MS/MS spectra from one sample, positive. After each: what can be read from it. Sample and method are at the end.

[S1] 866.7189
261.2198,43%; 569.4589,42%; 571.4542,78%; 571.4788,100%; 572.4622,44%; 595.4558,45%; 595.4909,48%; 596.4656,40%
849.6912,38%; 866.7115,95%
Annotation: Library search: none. Formula: undetermined. Precursor loses NH3 to 849.6912. RT 7.6 min. CE 20.

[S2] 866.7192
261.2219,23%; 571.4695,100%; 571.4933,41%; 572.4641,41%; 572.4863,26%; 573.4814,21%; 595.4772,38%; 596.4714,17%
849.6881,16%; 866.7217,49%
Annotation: Ion formula C55H96NO6+; adduct and structure open. A better scan would help confirm this. Estimated probability 0.97. RT 7.6 min. CE 20.
Annotated peaks: 866.7217 C55H96NO6+ precursor; 596.4714 C38H62NO4+; 595.4772 C39H63O4+; 572.4863 C33H66NO6+; 572.4641 C36H62NO4+; 571.4933 C34H67O6+; 571.4695 C37H63O4+; 261.2219 C18H29O+

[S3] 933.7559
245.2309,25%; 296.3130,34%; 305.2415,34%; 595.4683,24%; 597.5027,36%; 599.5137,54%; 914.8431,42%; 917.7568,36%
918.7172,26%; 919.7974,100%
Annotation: Best ion formula, uncertain: C59H101N2O6+. Another ion of the same compound would help confirm this. Much of the strong signal is not assigned to this ion. RT 7.6 min. CE 20.

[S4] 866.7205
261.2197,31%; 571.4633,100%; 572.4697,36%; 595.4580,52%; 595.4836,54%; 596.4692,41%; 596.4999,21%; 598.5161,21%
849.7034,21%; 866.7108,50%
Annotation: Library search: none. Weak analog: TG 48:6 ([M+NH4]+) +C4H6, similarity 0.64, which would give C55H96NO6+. Formula: undetermined. Precursor loses NH3 to 849.7034. RT 7.7 min. CE 20.

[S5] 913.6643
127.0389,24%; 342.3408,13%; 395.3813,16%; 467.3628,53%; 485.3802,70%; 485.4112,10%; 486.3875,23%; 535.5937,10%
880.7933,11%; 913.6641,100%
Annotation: Best ion formula, uncertain: C57H94KO6+. RT 7.7 min. CE 20.
Annotated peaks: 913.6641 C57H94KO6+ precursor; 127.0389 C6H7O3+

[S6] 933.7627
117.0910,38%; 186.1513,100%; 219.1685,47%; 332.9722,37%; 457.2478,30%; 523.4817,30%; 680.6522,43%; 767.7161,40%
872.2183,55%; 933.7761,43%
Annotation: Ion formula C59H101N2O6+; adduct and structure open. Another ion of the same compound would help confirm this. Estimated probability 0.93. RT 7.7 min. CE 20.
Annotated peaks: 933.7761 C59H101N2O6+ precursor; 680.6522 C43H86NO4+; 523.4817 C32H63N2O3+; 457.2478 C29H33N2O3+; 219.1685 C10H23N2O3+; 117.0910 C6H13O2+

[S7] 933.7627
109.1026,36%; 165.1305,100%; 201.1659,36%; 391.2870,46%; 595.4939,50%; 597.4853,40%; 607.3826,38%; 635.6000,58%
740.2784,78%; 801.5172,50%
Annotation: Best ion formula, uncertain: C59H101N2O6+. Another ion of the same compound would help confirm this. Estimated probability 0.90. RT 7.7 min. CE 20.
Annotated peaks: 635.6000 C41H79O4+; 595.4939 C36H67O6+; 109.1026 C8H13+

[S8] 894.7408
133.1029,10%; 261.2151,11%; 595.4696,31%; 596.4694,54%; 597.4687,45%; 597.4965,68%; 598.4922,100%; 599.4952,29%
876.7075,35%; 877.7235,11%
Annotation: Best ion formula, uncertain: C57H98NO6+. The selected precursor is its M+2 isotope peak. Estimated probability 0.80. RT 7.8 min. CE 20.

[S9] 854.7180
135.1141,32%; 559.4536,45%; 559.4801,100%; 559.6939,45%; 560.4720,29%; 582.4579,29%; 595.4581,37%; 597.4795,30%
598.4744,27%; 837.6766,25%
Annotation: Best ion formula, uncertain: C54H96NO6+. Estimated probability 0.82. RT 7.8 min. CE 20.
Annotated peaks: 560.4720 C35H62NO4+

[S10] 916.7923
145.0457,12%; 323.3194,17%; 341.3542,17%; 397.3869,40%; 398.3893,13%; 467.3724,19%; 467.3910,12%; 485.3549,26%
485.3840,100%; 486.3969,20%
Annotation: Best ion formula, uncertain: C57H106NO7+. Estimated probability 0.83. RT 7.8 min. CE 20.
Annotated peaks: 486.3969 C31H52NO3+; 485.3840 C28H53O6+; 467.3910 C32H51O2+; 467.3724 C28H51O5+; 397.3869 C29H49+

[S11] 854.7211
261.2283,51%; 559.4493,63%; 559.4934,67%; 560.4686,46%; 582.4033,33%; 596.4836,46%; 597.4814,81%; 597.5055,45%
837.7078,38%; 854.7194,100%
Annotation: Best ion formula, uncertain: C54H96NO6+. Estimated probability 0.82. RT 7.8 min. CE 20.
Annotated peaks: 854.7194 C54H96NO6+ precursor; 597.5055 C36H69O6+; 596.4836 C35H66NO6+; 560.4686 C35H62NO4+; 559.4934 C33H67O6+

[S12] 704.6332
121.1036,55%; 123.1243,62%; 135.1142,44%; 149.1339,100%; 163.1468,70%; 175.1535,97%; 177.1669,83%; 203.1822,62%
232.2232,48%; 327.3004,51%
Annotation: Best ion formula, uncertain: C48H82NO2+. A better scan would help confirm this. Much of the strong signal is not assigned to this ion. RT 7.8 min. CE 20.

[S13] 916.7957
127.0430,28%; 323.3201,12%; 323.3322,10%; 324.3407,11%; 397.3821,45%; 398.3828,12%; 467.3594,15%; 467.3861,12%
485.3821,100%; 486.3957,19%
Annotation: Best ion formula, uncertain: C57H106NO7+. A better scan would help confirm this. Estimated probability 0.73. RT 7.8 min. CE 20.
Annotated peaks: 486.3957 C31H52NO3+; 467.3861 C32H51O2+; 397.3821 C29H49+; 323.3322 C22H43O+

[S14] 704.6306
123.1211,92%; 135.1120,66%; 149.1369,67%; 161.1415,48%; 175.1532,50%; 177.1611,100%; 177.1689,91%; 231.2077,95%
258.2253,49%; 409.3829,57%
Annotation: Best ion formula, uncertain: C48H82NO2+. Much of the strong signal is not assigned to this ion. RT 7.8 min. CE 20.

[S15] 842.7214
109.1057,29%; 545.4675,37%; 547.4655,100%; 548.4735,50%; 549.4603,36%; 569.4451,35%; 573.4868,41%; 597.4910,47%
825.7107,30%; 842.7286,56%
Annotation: Ion formula C53H96NO6+; adduct and structure open. RT 7.8 min. CE 20.

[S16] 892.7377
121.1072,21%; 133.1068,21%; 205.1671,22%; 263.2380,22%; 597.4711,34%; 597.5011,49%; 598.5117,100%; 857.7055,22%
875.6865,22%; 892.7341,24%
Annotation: Best ion formula, uncertain: C57H98NO6+. Class: Glycerolipids. Estimated probability 0.75. RT 7.8 min. CE 20.
Annotated peaks: 892.7341 C57H98NO6+ precursor; 857.7055 C57H93O5+ loss of H2O + NH3; 263.2380 C18H31O+

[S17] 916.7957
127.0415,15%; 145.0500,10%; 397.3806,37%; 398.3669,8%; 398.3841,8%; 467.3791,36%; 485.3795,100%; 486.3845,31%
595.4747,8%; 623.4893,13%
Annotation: Best ion formula, uncertain: C57H106NO7+. Estimated probability 0.63. RT 7.8 min. CE 20.
Annotated peaks: 623.4893 C37H67O7+; 398.3669 C24H48NO3+; 397.3806 C29H49+; 145.0500 C6H9O4+

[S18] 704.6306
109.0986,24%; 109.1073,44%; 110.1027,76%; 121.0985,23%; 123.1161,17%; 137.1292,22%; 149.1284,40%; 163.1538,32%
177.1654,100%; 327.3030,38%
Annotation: Best ion formula, uncertain: C48H82NO2+. Much of the strong signal is not assigned to this ion. RT 7.8 min. CE 20.

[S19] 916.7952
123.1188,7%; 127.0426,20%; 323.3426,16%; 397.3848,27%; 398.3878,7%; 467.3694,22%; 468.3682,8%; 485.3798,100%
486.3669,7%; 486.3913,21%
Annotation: Likely CCCCCCCCCCCCCCCCCCCCCC(=O)OCC1OC(OC2CCC3(C)C(=CCC4C3CCC3(C)C(C(C)CCC(CC)C(C)C)CCC43)C2)C(O)C(O)C1O or a close isomer (C57H102O7, [M+NH4]+). Estimated probability 0.75. RT 7.8 min. CE 20.
Annotated peaks: 468.3682 C27H50NO5+; 397.3848 C29H49+
Possible structures for C57H102O7 [M+NH4]+ (probability): CCCCCCCCCCCCCCCCCCCCCC(=O)OCC1OC(OC2CCC3(C)C(=CCC4C3CCC3(C)C(C(C)CCC(CC)C(C)C)CCC43)C2)C(O)C(O)C1O: 0.32; CCCCCCCCCCCCCCCCCCCCCC(=O)OC1C(CO)OC(OC2CCC3(C)C(=CCC4C3CCC3(C)C(C(C)CCC(CC)C(C)C)CCC43)C2)C(O)C1O: 0.13; CCCCCCCCCCCCCCCCCCCCCCC(=O)OCC1OC(OC2CCC3(C)C(=CCC4C3CCC3(C)C(C(C)CCC(C)C(C)C)CCC43)C2)C(O)C(O)C1O: 0.05; something else: 0.50

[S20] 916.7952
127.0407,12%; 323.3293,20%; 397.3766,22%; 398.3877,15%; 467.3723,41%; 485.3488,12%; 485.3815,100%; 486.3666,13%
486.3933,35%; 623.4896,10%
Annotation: Best ion formula, uncertain: C57H106NO7+. Estimated probability 0.58. RT 7.8 min. CE 20.
Annotated peaks: 623.4896 C37H67O7+; 486.3933 C31H52NO3+; 485.3488 C27H49O7+; 467.3723 C28H51O5+; 323.3293 C22H43O+

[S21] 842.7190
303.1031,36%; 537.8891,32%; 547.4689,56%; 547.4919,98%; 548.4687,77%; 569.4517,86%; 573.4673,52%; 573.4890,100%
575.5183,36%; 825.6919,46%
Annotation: Best ion formula, uncertain: C53H96NO6+. Estimated probability 0.88. RT 7.8 min. CE 20.
Annotated peaks: 825.6919 C53H93O6+ loss of NH3; 573.4890 C37H65O4+; 569.4517 C37H61O4+; 548.4687 C34H62NO4+; 547.4919 C32H67O6+; 547.4689 C35H63O4+

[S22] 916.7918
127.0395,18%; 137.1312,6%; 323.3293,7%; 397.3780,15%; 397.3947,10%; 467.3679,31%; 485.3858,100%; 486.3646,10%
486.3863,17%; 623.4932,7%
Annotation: Likely CCCCCCCCCCCCCCCCCCCCCC(=O)OCC1OC(OC2CCC3(C)C(=CCC4C3CCC3(C)C(C(C)CCC(CC)C(C)C)CCC43)C2)C(O)C(O)C1O or a close isomer (C57H102O7, [M+NH4]+). Estimated probability 0.75. RT 7.8 min. CE 20.
Annotated peaks: 623.4932 C37H67O7+; 485.3858 C28H53O6+; 467.3679 C35H47+; 323.3293 C22H43O+; 137.1312 C10H17+; 127.0395 C6H7O3+
Possible structures for C57H102O7 [M+NH4]+ (probability): CCCCCCCCCCCCCCCCCCCCCC(=O)OC1C(CO)OC(OC2CCC3(C)C(=CCC4C3CCC3(C)C(C(C)CCC(CC)C(C)C)CCC43)C2)C(O)C1O: 0.16; CCCCCCCCCCCCCCCCCCCCCC(=O)OCC1OC(OC2CCC3(C)C(=CCC4C3CCC3(C)C(C(C)CCC(CC)C(C)C)CCC43)C2)C(O)C(O)C1O: 0.08; something else: 0.76

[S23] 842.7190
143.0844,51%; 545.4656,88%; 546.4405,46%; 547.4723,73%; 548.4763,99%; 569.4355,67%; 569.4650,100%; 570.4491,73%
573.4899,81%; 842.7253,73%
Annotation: Best ion formula, uncertain: C53H96NO6+. Estimated probability 0.82. RT 7.8 min. CE 20.
Annotated peaks: 842.7253 C53H96NO6+ precursor; 573.4899 C37H65O4+; 570.4491 C36H60NO4+; 547.4723 C35H63O4+; 143.0844 C11H11+

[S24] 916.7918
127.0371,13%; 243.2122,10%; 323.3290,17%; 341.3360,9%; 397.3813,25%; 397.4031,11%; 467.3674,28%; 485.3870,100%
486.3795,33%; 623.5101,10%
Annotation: Best ion formula, uncertain: C57H106NO7+. Estimated probability 0.65. RT 7.8 min. CE 20.
Annotated peaks: 486.3795 C27H52NO6+; 467.3674 C35H47+; 397.4031 C26H53O2+; 397.3813 C29H49+; 323.3290 C22H43O+; 243.2122 C18H27+

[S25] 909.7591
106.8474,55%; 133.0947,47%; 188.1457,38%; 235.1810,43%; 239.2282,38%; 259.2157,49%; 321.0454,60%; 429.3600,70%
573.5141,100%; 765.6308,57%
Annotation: Best ion formula, uncertain: C57H101N2O6+. Another ion of the same compound would help confirm this. Estimated probability 0.90. RT 7.9 min. CE 20.
Annotated peaks: 259.2157 C17H27N2+; 235.1810 C14H23N2O+

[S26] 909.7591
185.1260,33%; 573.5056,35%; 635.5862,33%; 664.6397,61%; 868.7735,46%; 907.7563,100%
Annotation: Best ion formula, uncertain: C57H101N2O6+. Another ion of the same compound would help confirm this. RT 7.9 min. CE 20.

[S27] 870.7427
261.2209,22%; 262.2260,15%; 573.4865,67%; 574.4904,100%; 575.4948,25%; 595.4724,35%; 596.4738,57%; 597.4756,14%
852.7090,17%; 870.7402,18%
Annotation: Best ion formula, uncertain: C55H98NO6+. RT 7.9 min. CE 20.

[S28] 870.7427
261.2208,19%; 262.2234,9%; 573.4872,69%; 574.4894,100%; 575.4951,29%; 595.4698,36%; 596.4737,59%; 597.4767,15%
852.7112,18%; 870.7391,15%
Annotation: Ion formula C55H98NO6+; adduct and structure open. The selected precursor is its M+2 isotope peak. RT 7.9 min. CE 20.

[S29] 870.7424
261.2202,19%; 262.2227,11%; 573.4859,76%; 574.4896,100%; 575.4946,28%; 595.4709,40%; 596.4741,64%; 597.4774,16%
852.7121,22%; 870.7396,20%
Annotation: Ion formula C55H98NO6+; adduct and structure open. The selected precursor is its M+2 isotope peak. Estimated probability 0.93. RT 7.9 min. CE 20.

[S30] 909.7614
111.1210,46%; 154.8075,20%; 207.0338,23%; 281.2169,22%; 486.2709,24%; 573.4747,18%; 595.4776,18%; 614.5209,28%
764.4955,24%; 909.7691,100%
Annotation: Ion formula C57H101N2O6+; adduct and structure open. Another ion of the same compound would help confirm this. RT 7.9 min. CE 20.

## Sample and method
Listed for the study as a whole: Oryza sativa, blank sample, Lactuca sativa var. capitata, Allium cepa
Mass spectrometer: Waters Xevo G2 Q-Tof
Sample metadata: organism: Cucurbita pepo var. melopepo; tissue: fruit storage parenchyma(fruit flesh)
Data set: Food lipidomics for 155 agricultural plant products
